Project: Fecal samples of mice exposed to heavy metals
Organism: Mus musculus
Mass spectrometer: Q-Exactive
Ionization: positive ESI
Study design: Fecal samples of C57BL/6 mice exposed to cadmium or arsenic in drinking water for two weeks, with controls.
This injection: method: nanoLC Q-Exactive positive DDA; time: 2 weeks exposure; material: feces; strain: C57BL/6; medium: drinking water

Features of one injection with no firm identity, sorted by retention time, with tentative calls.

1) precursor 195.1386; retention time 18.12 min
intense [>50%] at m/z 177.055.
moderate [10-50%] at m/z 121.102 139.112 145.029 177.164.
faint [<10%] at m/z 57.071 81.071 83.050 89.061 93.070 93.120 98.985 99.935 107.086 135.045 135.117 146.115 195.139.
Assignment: Likely formula C12H18O2 ([M+H]+, ion C12H19O2+). Some main peaks are unassigned, so the spectrum may be mixed.

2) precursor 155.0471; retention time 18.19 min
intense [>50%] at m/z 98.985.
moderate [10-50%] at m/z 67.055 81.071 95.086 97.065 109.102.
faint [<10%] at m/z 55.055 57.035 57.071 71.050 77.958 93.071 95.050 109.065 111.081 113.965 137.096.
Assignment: Mass differences fit C4H8 to 98.985. Tentative composition C4H12O4P+. This spectrum alone may not be enough to confirm it. Some main peaks are unassigned, so the spectrum may be mixed.

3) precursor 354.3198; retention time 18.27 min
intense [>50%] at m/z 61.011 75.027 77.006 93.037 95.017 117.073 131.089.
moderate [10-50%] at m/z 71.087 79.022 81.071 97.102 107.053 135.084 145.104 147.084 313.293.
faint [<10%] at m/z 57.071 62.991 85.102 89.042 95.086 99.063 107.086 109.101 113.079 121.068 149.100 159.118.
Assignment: Fragments with one fitting formula: 97.102 C7H13+, 81.071 C6H9+, 71.087 C5H11+.

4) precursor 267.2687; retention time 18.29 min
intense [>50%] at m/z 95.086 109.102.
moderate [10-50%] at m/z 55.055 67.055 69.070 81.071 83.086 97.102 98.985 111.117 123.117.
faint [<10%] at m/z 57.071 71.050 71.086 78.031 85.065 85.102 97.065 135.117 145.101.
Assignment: A weak lead: FOH 18:2, C18H34O, [M+H]+. Estimated probability 0.53.

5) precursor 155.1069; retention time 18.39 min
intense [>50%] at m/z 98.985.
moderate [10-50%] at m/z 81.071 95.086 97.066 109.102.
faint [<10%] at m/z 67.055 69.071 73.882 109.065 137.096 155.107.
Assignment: Mass differences fit CH2O2 to 109.102, C2H4O2 to 95.086. Likely formula C9H14O2 ([M+H]+, ion C9H15O2+). Estimated probability 0.86.

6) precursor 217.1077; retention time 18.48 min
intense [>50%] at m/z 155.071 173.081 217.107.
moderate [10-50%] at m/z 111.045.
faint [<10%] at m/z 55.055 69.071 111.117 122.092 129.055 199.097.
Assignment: Tentatively Lactone G (AA-DEG), O=C1CCCCC(=O)OCCOCCO1 (C10H16O5, [M+H]+). Estimated probability 0.66.
Chance of each structure: 66% Lactone G (AA-DEG), O=C1CCCCC(=O)OCCOCCO1 as [M+H]+ | 7% bis(2-hydroxyethyl) hexanedioate, O=C(CCCCC(=O)OCCO)OCCO as [M+H-H2O]+ | 6% 6-[2-(2-hydroxyethoxy)ethoxy]-6-oxohexanoic acid, O=C(O)CCCCC(=O)OCCOCCO as [M+H-H2O]+ | 21% other

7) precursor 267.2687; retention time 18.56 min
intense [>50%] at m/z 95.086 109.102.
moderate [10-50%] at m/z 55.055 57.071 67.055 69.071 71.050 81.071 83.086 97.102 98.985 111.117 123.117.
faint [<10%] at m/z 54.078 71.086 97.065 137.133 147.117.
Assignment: A weak lead: FOH 18:2, C18H34O, [M+H]+. Estimated probability 0.53.

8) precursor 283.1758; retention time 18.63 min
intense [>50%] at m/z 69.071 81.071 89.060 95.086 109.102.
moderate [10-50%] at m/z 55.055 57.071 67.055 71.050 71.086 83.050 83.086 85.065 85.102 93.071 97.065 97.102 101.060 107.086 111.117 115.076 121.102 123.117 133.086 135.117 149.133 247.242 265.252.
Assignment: Likely formula C12H26O7 ([M+H]+, ion C12H27O7+). Estimated probability 0.76.
Chance of each structure for C12H26O7 [M+H]+: 29% Hexaethylene glycol, OCCOCCOCCOCCOCCOCCO | 71% other

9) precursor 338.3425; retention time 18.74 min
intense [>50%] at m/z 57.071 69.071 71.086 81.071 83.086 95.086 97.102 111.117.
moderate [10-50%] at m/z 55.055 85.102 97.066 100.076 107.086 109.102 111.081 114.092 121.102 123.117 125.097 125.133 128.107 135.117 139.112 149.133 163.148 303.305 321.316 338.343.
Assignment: Mass differences fit NH3 to 321.316, H2O + NH3 to 303.305. Likely formula C22H43NO ([M+H]+, ion C22H44NO+). Estimated probability 0.94.

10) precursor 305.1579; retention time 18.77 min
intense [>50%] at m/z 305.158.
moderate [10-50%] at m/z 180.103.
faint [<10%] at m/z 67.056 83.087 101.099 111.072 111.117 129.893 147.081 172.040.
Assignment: Tentative composition C12H26NaO7+. Another ion of the same compound would help confirm this.

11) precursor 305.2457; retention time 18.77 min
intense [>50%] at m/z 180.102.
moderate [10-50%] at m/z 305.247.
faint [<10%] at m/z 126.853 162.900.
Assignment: Ion formula C18H34NaO2+; adduct and structure open. Another ion of the same compound would help confirm this.

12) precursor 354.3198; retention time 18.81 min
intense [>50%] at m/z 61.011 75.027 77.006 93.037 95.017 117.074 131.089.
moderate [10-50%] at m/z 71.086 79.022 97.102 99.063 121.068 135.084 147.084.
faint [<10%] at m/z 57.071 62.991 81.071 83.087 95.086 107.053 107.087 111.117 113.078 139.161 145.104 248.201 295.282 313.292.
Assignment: Fragments with one fitting formula: 97.102 C7H13+, 71.086 C5H11+, 57.071 C4H9+.

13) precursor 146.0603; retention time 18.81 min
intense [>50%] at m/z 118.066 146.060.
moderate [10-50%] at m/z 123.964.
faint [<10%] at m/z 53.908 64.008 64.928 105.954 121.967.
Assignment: Mass differences fit CO to 118.066. Ion formula C9H8NO+; adduct and structure open. A better scan would help confirm this. Estimated probability 0.98.

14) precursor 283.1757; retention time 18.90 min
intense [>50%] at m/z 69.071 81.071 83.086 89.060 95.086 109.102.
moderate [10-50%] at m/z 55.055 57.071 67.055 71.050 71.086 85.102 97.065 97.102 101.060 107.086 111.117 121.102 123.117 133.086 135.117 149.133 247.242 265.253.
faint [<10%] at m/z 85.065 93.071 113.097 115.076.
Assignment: Likely formula C12H26O7 ([M+H]+, ion C12H27O7+). Estimated probability 0.76.
Chance of each structure for C12H26O7 [M+H]+: 29% Hexaethylene glycol, OCCOCCOCCOCCOCCOCCO | 71% other

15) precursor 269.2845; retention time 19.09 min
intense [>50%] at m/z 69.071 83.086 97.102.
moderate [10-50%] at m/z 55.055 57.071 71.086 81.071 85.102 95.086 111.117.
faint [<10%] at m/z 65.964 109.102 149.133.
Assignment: A weak lead: FOH 18:1, C18H36O, [M+H]+. Estimated probability 0.58.

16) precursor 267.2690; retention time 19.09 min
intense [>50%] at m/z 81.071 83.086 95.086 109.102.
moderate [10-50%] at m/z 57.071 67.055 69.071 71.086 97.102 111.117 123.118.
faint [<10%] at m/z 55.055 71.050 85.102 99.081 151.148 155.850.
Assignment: A weak lead: FOH 18:2, C18H34O, [M+H]+. Estimated probability 0.53.

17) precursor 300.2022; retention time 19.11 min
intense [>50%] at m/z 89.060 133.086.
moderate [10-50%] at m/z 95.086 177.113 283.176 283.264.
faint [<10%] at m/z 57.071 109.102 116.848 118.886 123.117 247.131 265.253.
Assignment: Mass differences fit NH3 to 283.176. [M+NH4]+ of C12H26O7, probably Hexaethylene glycol, OCCOCCOCCOCCOCCOCCO. Estimated probability 0.89.
Chance of each structure for C12H26O7 [M+NH4]+: 89% Hexaethylene glycol, OCCOCCOCCOCCOCCOCCO | 11% other

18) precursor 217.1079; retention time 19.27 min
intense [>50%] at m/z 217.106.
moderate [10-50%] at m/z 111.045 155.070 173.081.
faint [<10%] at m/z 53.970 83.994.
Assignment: Tentative formulas, best first: C10H17O5+ (78% of fragment height). Top candidate: [M+H]+ of C10H16O5.

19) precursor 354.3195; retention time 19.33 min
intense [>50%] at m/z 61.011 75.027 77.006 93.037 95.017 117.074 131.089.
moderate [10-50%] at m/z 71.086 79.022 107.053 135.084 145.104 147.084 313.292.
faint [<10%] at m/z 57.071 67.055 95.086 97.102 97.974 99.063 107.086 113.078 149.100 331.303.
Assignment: Fragments with one fitting formula: 97.102 C7H13+, 95.086 C7H11+, 71.086 C5H11+.
